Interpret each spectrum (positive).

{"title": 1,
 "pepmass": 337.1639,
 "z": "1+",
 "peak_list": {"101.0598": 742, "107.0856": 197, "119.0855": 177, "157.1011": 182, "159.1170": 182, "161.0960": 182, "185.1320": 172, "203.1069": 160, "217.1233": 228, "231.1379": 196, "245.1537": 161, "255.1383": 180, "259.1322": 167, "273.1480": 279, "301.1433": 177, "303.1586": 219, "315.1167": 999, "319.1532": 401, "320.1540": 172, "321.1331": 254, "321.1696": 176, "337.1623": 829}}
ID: Likely formula C18H24O6 ([M+H]+, ion C18H25O6+). Estimated probability 0.93. Retention 360 s.
Fragment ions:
101.0598 C5H9O2+
107.0856 C8H11+
119.0855 C9H11+
157.1011 C12H13+
159.1170 C12H15+
161.0960 C11H13O+
185.1320 C14H17+
203.1069 C13H15O2+
217.1233 C14H17O2+
231.1379 C15H19O2+
245.1537 C16H21O2+
255.1383 C17H19O2+
259.1322 C16H19O3+
273.1480 C17H21O3+
301.1433 C18H21O4+
319.1532 C18H23O5+
321.1331 C17H21O6+
337.1623 C18H25O6+ precursor

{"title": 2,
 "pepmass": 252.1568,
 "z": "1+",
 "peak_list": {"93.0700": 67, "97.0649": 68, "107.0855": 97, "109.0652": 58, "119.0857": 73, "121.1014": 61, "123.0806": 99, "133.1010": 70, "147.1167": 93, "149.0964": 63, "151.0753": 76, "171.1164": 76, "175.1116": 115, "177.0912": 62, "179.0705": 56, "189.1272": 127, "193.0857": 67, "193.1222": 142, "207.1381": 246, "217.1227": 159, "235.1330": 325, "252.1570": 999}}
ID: Composition C12H23NNaO3+; not identified further. Another ion of the same compound would help confirm this. Estimated probability 0.93. Retention 361 s.
Fragment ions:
93.0700 C7H9+
97.0649 C6H9O+
107.0855 C8H11+
109.0652 C7H9O+
119.0857 C9H11+
121.1014 C9H13+
123.0806 C8H11O+
133.1010 C10H13+
147.1167 C11H15+
149.0964 C10H13O+
151.0753 C9H11O2+
175.1116 C12H15O+
193.1222 C12H17O2+
252.1570 C12H23NNaO3+ precursor

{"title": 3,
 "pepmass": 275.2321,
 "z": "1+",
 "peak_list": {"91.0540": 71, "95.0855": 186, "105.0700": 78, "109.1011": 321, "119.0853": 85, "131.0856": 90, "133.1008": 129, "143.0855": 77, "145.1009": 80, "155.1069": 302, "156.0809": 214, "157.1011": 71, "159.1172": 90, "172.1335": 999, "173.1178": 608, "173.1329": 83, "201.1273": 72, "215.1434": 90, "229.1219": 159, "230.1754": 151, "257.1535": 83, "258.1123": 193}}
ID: Precursor loses C2H7N to 230.1754. Retention 362 s.

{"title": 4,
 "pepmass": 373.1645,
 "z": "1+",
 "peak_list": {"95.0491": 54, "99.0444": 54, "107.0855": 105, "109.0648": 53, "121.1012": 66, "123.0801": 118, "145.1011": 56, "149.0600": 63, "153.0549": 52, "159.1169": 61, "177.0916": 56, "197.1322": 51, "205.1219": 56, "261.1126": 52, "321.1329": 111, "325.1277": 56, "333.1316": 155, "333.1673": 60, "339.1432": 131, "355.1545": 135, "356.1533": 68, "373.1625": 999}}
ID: Tentative composition C21H25O6+. Estimated probability 0.58. Retention 363 s.
Fragment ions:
95.0491 C6H7O+
99.0444 C5H7O2+
107.0855 C8H11+
109.0648 C7H9O+
121.1012 C9H13+
123.0801 C8H11O+
145.1011 C11H13+
149.0600 C9H9O2+
153.0549 C8H9O3+
159.1169 C12H15+
177.0916 C11H13O2+
197.1322 C15H17+
205.1219 C13H17O2+
261.1126 C15H17O4+
321.1329 C17H21O6+
333.1316 C18H21O6+
355.1545 C21H23O5+
373.1625 C21H25O6+ precursor

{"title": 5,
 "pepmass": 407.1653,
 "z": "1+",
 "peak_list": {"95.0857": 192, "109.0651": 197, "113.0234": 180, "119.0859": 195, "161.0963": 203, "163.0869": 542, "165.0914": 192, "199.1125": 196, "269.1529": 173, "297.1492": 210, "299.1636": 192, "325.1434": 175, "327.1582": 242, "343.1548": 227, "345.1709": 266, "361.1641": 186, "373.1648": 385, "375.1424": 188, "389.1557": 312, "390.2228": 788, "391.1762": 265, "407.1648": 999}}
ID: Precursor loses H2O to 389.1557. By mass alone: 119.0859 C9H11+, 113.0234 C5H5O3+, 95.0857 C7H11+. Retention 363 s.

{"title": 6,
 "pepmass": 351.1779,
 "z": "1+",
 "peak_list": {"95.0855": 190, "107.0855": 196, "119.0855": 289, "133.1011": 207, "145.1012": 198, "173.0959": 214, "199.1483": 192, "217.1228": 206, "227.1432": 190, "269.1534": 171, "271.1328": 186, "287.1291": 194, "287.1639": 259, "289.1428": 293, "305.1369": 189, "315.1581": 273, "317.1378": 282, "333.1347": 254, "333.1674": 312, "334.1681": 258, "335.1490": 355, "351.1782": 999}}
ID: Likely formula C19H26O6 ([M+H]+, ion C19H27O6+). This scan alone may not settle the call. Estimated probability 0.81. Retention 365 s.
Fragment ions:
95.0855 C7H11+
107.0855 C8H11+
119.0855 C9H11+
133.1011 C10H13+
145.1012 C11H13+
173.0959 C12H13O+
199.1483 C15H19+
217.1228 C14H17O2+
227.1432 C16H19O+
269.1534 C18H21O2+
271.1328 C17H19O3+
287.1291 C17H19O4+
287.1639 C18H23O3+
289.1428 C17H21O4+
305.1369 C17H21O5+
315.1581 C19H23O4+
317.1378 C18H21O5+
335.1490 C18H23O6+
351.1782 C19H27O6+ precursor

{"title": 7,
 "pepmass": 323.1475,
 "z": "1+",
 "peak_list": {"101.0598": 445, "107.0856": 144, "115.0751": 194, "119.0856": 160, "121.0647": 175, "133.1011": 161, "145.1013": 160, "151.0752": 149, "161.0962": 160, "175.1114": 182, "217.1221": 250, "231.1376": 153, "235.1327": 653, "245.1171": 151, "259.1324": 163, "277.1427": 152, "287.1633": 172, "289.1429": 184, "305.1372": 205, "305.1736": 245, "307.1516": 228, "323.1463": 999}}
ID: Ranked ion formulas (unconfirmed): C17H23O6+, score 0.80. Top candidate: [M+H]+ of C17H22O6. Under C17H23O6+: fragments: 305.1372 C17H21O5+, 277.1427 C16H21O4+, 259.1324 C16H19O3+, 245.1171 C15H17O3+, 235.1327 C14H19O3+, 231.1376 C15H19O2+, 217.1221 C14H17O2+, 175.1114 C12H15O+, 161.0962 C11H13O+, 151.0752 C9H11O2+, 145.1013 C11H13+, 133.1011 C10H13+, 121.0647 C8H9O+, 119.0856 C9H11+, 115.0751 C6H11O2+, 107.0856 C8H11+, 101.0598 C5H9O2+. Precursor loses H2O to 305.1372, CH2O2 to 277.1427, CH2O2 + H2O to 259.1324, C6H10O5 to 161.0962. Retention 368 s.

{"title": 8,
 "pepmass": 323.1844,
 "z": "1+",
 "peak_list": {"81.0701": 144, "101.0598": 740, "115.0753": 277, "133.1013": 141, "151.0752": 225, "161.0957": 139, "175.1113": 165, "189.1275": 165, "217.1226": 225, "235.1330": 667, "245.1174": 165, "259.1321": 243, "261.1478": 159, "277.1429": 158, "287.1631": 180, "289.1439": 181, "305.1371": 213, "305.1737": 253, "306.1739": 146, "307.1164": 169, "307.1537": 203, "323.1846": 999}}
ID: Tentative composition C18H27O5+. Estimated probability 0.77. Retention 370 s.
Fragment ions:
81.0701 C6H9+
101.0598 C5H9O2+
115.0753 C6H11O2+
133.1013 C10H13+
151.0752 C9H11O2+
161.0957 C11H13O+
175.1113 C12H15O+
189.1275 C13H17O+
217.1226 C14H17O2+
235.1330 C14H19O3+
245.1174 C15H17O3+
259.1321 C16H19O3+
261.1478 C16H21O3+
277.1429 C16H21O4+
287.1631 C18H23O3+
289.1439 C17H21O4+
305.1737 C18H25O4+
307.1537 C17H23O5+
323.1846 C18H27O5+ precursor

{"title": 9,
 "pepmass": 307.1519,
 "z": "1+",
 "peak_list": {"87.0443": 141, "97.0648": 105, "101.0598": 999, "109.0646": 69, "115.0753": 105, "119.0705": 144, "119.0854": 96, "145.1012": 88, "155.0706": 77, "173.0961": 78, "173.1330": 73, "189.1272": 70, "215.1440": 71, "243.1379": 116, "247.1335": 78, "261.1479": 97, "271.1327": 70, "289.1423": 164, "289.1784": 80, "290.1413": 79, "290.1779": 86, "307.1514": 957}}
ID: Tentative composition C15H24NaO5+. This scan alone may not settle the call. Estimated probability 0.73. Retention 372 s.
Fragment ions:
87.0443 C4H7O2+
97.0648 C6H9O+
101.0598 C5H9O2+
109.0646 C7H9O+
115.0753 C6H11O2+
119.0705 C5H11O3+
119.0854 C9H11+
145.1012 C11H13+
155.0706 C8H11O3+
173.0961 C12H13O+
173.1330 C13H17+
189.1272 C13H17O+
215.1440 C15H19O+
247.1335 C15H19O3+
261.1479 C14H22NaO3+
289.1423 C15H22NaO4+
307.1514 C15H24NaO5+ precursor

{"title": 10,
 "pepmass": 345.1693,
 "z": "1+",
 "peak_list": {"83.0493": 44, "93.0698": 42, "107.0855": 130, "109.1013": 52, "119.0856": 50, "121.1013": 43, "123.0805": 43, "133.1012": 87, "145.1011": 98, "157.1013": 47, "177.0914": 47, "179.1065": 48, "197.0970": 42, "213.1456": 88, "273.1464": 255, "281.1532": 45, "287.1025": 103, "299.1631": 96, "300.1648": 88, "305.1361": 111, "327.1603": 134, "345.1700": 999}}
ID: Composition C20H25O5+; not identified further. Estimated probability 0.97. Retention 372 s.
Structure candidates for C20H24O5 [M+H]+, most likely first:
CC1CC2(C)C(CC3OC34C(C)C3(C)OC3C3OC324)C2=C1C(=O)OC2 (0.06)
Eriocalyxin A, CC1C(=O)C23CC1CCC2C1(COC3=O)C(=O)C=CC(C)(C)C1C=O (0.04)
CC(C)C1CC2OC23C2(C)CCC4=C(COC4=O)C2CC2OC23C1=O (0.03)
other (0.87)
Fragment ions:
83.0493 C5H7O+
93.0698 C7H9+
107.0855 C8H11+
109.1013 C8H13+
119.0856 C9H11+
121.1013 C9H13+
123.0805 C8H11O+
133.1012 C10H13+
145.1011 C11H13+
157.1013 C12H13+
177.0914 C11H13O2+
179.1065 C11H15O2+
197.0970 C14H13O+
281.1532 C19H21O2+
299.1631 C19H23O3+
327.1603 C20H23O4+
345.1700 C20H25O5+ precursor

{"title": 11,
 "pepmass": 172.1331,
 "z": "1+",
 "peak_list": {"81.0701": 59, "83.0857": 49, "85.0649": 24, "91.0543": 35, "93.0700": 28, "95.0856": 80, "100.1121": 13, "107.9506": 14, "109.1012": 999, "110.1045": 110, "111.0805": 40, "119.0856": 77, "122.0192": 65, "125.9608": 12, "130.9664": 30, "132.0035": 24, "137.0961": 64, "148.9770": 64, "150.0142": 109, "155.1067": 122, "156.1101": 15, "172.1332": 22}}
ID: Likely formula C9H14O2 ([M+NH4]+, ion C9H18NO2+). Estimated probability 0.81. Retention 376 s.
Fragment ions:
81.0701 C6H9+
83.0857 C6H11+
95.0856 C7H11+
109.1012 C8H13+
111.0805 C7H11O+
119.0856 C9H11+
137.0961 C9H13O+
155.1067 C9H15O2+
172.1332 C9H18NO2+ precursor

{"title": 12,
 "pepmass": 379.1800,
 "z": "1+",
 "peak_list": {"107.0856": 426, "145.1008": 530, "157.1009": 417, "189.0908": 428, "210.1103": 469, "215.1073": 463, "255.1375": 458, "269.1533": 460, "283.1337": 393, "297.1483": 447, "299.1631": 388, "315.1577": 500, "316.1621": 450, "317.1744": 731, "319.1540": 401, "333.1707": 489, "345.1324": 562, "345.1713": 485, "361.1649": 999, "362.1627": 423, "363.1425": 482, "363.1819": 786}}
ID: By mass alone: 157.1009 C12H13+, 145.1008 C11H13+, 107.0856 C8H11+. Retention 379 s.

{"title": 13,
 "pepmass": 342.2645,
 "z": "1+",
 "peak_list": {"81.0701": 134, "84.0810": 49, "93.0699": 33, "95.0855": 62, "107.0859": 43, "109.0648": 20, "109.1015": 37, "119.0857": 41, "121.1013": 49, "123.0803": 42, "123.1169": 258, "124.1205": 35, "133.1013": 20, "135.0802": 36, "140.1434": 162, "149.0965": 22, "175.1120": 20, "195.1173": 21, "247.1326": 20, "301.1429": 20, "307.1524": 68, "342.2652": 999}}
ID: Tentative composition C19H36NO4+. Estimated probability 0.64. Retention 379 s.
Fragment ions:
81.0701 C6H9+
84.0810 C5H10N+
93.0699 C7H9+
95.0855 C7H11+
107.0859 C8H11+
109.0648 C7H9O+
109.1015 C8H13+
119.0857 C9H11+
121.1013 C9H13+
123.0803 C8H11O+
123.1169 C9H15+
133.1013 C10H13+
135.0802 C9H11O+
140.1434 C9H18N+
149.0965 C10H13O+
175.1120 C12H15O+
342.2652 C19H36NO4+ precursor

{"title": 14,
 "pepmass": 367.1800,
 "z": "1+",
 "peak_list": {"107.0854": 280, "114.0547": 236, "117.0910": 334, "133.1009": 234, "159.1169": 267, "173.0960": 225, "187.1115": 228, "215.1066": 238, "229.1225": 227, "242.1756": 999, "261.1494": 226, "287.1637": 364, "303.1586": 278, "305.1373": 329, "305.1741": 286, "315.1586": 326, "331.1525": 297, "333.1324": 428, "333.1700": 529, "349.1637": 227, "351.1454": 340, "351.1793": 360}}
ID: By mass alone: 159.1169 C12H15+, 133.1009 C10H13+, 114.0547 C5H8NO2+, 107.0854 C8H11+. Retention 381 s.

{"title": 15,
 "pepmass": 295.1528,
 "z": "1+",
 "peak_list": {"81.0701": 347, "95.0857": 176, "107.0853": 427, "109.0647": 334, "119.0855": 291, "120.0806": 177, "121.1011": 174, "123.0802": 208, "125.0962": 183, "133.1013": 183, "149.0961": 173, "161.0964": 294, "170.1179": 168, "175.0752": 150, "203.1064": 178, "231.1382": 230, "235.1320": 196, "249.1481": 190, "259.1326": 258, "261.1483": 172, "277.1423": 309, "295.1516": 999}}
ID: Precursor loses H2O to 277.1423, 2 H2O to 259.1326, C2H4O2 to 235.1320, CH2O2 + H2O to 231.1382. By mass alone: 133.1013 C10H13+, 121.1011 C9H13+, 120.0806 C8H10N+, 119.0855 C9H11+, 107.0853 C8H11+, 95.0857 C7H11+, 81.0701 C6H9+. Retention 381 s.

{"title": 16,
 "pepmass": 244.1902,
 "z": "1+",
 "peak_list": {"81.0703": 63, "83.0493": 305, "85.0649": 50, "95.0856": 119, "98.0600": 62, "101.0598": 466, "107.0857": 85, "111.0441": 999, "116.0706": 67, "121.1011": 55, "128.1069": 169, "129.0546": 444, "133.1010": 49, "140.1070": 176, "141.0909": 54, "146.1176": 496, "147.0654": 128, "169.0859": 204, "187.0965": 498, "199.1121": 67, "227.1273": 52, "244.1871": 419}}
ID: Likely formula C13H25NO3 ([M+H]+, ion C13H26NO3+). Estimated probability 0.73. Retention 381 s.
Fragment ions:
81.0703 C6H9+
83.0493 C5H7O+
85.0649 C5H9O+
95.0856 C7H11+
98.0600 C5H8NO+
101.0598 C5H9O2+
107.0857 C8H11+
111.0441 C6H7O2+
116.0706 C5H10NO2+
121.1011 C9H13+
128.1069 C7H14NO+
129.0546 C6H9O3+
133.1010 C10H13+
140.1070 C8H14NO+
141.0909 C8H13O2+
146.1176 C7H16NO2+

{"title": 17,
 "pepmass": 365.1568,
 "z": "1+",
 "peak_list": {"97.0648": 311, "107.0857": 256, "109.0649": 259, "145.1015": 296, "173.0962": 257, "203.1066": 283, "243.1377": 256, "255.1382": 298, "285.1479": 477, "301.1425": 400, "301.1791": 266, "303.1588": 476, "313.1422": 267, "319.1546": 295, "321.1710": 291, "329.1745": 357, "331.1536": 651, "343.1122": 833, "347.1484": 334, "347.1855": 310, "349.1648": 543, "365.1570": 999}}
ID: Tentative composition C19H25O7+. This scan alone may not settle the call. Estimated probability 0.52. Retention 382 s.
Fragment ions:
97.0648 C6H9O+
107.0857 C8H11+
109.0649 C7H9O+
145.1015 C11H13+
173.0962 C12H13O+
203.1066 C13H15O2+
243.1377 C16H19O2+
255.1382 C17H19O2+
285.1479 C18H21O3+
301.1425 C18H21O4+
303.1588 C18H23O4+
319.1546 C18H23O5+
321.1710 C18H25O5+
347.1484 C19H23O6+
365.1570 C19H25O7+ precursor

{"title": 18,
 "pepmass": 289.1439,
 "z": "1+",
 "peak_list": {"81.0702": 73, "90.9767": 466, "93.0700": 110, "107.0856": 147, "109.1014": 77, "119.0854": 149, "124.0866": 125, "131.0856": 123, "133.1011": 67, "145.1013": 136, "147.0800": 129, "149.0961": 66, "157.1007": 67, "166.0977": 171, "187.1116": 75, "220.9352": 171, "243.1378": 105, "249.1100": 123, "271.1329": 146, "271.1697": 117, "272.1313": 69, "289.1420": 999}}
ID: Composition C17H21O4+; not identified further. Estimated probability 1.00. Retention 383 s.
Structure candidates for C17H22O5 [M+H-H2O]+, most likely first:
Tenulin, CC1CC2OC(=O)C3(C)C2C(OC3(C)O)C2(C)C(=O)C=CC12 (0.39)
other (0.61)
Fragment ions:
81.0702 C6H9+
93.0700 C7H9+
107.0856 C8H11+
109.1014 C8H13+
119.0854 C9H11+
131.0856 C10H11+
133.1011 C10H13+
145.1013 C11H13+
147.0800 C10H11O+
149.0961 C10H13O+
157.1007 C12H13+
187.1116 C13H15O+
243.1378 C16H19O2+
271.1329 C17H19O3+
289.1420 C17H21O4+ precursor

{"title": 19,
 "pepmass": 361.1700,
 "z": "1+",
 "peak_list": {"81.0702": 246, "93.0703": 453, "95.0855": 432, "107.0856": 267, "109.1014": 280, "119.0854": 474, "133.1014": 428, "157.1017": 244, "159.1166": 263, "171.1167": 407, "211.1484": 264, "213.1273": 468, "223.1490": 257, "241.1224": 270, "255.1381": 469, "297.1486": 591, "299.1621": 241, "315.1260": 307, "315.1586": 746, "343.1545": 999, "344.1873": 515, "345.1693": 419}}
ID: By mass alone: 171.1167 C13H15+, 159.1166 C12H15+, 157.1017 C12H13+, 133.1014 C10H13+, 119.0854 C9H11+, 109.1014 C8H13+, 107.0856 C8H11+, 95.0855 C7H11+, 93.0703 C7H9+, 81.0702 C6H9+. Retention 383 s.

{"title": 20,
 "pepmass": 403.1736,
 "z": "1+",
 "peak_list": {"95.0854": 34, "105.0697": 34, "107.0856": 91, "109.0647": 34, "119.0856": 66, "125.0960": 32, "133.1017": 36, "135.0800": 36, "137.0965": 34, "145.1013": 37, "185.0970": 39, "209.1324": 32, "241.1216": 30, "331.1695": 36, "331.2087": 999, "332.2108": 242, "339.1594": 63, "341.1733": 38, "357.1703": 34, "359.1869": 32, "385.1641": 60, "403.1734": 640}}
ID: Tentative composition C20H28NaO7+. Retention 384 s.

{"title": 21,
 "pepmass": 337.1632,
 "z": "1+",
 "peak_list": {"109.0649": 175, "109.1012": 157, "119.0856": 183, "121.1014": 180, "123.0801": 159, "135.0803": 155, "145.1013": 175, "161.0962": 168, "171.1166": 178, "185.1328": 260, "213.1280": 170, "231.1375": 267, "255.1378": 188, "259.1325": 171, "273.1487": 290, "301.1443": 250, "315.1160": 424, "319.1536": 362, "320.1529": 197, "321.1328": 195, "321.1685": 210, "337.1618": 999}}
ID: Precursor loses H2O to 319.1536, CH2O2 + H2O to 273.1487. By mass alone: 171.1166 C13H15+, 145.1013 C11H13+, 121.1014 C9H13+, 119.0856 C9H11+, 109.1012 C8H13+. Retention 384 s.

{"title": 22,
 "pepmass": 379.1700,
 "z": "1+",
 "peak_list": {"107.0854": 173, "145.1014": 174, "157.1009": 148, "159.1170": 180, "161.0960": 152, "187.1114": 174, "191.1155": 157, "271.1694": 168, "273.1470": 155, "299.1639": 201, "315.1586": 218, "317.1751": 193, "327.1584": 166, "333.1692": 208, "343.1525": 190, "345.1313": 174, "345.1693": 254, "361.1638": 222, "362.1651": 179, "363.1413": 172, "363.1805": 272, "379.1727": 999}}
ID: Probably not a sample metabolite as such: calcium adduct ion, CaC15H33NO5S+. Estimated probability 0.52. Retention 384 s.

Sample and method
Source given for the study: environmental samples
MS platform: Q Exactive
Preparation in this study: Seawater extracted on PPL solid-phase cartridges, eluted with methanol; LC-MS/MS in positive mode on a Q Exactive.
Method: positive mode
Material: seawater dissolved organic matter
Extract: PPL solid-phase extraction
Study: Marine DOM Hawaii K-Bay Survey
Keywords: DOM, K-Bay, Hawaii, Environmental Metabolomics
